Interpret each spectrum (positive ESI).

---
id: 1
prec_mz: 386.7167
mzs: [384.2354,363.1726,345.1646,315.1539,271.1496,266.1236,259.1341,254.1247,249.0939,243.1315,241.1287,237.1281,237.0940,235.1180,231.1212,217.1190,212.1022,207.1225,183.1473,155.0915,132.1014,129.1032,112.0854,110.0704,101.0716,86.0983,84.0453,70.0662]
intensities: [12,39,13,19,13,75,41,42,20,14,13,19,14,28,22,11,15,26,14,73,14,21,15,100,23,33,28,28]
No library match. No formula scored well. Low-mass fragments fit 110.0704 C5H8N3+, 101.0716 C4H9N2O+, 84.0453 C4H6NO+. Possible markers: 110.0704 (histidine immonium), 84.0453 (glutamate or glutamine fragment). RT 173 s.

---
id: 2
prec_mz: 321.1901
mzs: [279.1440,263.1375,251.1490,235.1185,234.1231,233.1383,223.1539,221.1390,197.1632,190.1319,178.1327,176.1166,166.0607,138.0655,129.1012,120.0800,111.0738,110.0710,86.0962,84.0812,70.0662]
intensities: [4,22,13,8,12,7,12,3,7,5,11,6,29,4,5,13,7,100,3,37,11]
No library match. No formula scored well. Low-mass fragments fit 110.0710 C5H8N3+, 84.0812 C5H10N+. Possible markers: 110.0710 (histidine immonium), 84.0812 (lysine or pipecolate immonium). RT 170 s.

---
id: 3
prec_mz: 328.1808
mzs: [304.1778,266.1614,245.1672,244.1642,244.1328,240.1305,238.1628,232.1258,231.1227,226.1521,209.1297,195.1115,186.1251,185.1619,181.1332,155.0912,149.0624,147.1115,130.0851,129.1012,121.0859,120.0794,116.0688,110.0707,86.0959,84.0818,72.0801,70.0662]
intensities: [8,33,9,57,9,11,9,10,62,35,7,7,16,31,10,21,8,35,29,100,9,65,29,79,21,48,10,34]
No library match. No formula scored well. Low-mass fragments fit 121.0859 C5H13O3+, 110.0707 C5H8N3+, 86.0959 C5H12N+, 72.0801 C4H10N+. Possible markers: 110.0707 (histidine immonium), 86.0959 (leucine or isoleucine immonium). RT 167 s.

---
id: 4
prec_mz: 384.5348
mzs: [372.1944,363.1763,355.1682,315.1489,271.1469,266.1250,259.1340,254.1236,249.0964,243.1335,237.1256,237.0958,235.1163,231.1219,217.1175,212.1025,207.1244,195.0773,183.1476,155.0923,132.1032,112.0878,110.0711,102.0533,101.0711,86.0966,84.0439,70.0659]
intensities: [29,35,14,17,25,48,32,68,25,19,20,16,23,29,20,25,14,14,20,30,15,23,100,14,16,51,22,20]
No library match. No formula scored well. Low-mass fragments fit 155.0923 C6H11N4O+, 110.0711 C5H8N3+, 101.0711 C4H9N2O+, 86.0966 C5H12N+, 84.0439 C4H6NO+, 70.0659 C4H8N+. Possible markers: 110.0711 (histidine immonium), 86.0966 (leucine or isoleucine immonium), 84.0439 (glutamate or glutamine fragment). RT 172 s.

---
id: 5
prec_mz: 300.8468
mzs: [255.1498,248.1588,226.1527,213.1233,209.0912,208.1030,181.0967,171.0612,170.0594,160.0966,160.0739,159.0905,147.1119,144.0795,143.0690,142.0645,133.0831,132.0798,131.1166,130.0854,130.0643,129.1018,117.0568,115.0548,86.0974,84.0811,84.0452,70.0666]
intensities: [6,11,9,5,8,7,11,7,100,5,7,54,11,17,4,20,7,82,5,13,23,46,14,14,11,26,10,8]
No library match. No formula scored well. Low-mass fragments fit 86.0974 C5H12N+, 84.0811 C5H10N+, 84.0452 C4H6NO+. Possible markers: 84.0811 (lysine or pipecolate immonium). RT 165 s.

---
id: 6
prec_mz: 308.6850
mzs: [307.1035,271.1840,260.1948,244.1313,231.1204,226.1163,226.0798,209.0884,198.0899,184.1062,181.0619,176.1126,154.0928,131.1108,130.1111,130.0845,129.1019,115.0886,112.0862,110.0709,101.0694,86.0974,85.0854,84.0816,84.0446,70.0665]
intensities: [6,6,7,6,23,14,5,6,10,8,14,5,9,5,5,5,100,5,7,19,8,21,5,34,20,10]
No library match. No formula scored well. Low-mass fragments fit 84.0816 C5H10N+, 84.0446 C4H6NO+. Possible markers: 84.0816 (lysine or pipecolate immonium), 84.0446 (glutamate or glutamine fragment). RT 167 s.

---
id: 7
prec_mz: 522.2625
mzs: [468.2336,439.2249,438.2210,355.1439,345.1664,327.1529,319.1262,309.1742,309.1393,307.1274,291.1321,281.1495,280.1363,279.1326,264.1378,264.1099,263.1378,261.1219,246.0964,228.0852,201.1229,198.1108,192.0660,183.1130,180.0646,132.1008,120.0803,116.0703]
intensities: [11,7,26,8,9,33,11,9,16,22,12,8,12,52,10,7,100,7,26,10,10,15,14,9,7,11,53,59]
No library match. No formula scored well. Low-mass fragments fit 116.0703 C5H10NO2+. RT 171 s.

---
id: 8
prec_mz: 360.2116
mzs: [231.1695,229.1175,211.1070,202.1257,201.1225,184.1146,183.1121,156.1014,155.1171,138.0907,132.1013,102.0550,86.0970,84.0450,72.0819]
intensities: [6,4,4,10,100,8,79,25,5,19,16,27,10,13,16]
Tentatively Glu-Val-Leu, CC(C)CC(NC(=O)C(NC(=O)C(N)CCC(=O)O)C(C)C)C(=O)O or a related isomer (C16H29N3O6, [M+H]+). RT 158 s.
Chance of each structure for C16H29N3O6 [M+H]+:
- Glu-Val-Leu, CC(C)CC(NC(=O)C(NC(=O)C(N)CCC(=O)O)C(C)C)C(=O)O (0.32)
- Glu-Val-Ile, CCC(C)C(NC(=O)C(NC(=O)C(N)CCC(=O)O)C(C)C)C(=O)O (0.11)
- something else (0.57)
Peaks:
- m/z 84.0450 C4H6NO+
- m/z 86.0970 C5H12N+
- m/z 102.0550 C4H8NO2+
- m/z 132.1013 C6H14NO2+
- m/z 138.0907 C8H12NO+
- m/z 155.1171 C8H15N2O+
- m/z 156.1014 C8H14NO2+
- m/z 183.1121 C9H15N2O2+
- m/z 201.1225 C9H17N2O3+
- m/z 211.1070 C10H15N2O3+
- m/z 231.1695 C11H23N2O3+

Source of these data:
Source given for the study: food metagenome
Mass spectrometer: maXis
Extract: ethanol
Material: food and beverage
Method: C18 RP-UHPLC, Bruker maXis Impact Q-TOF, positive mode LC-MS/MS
Title: Global Foodomics dataset 3500
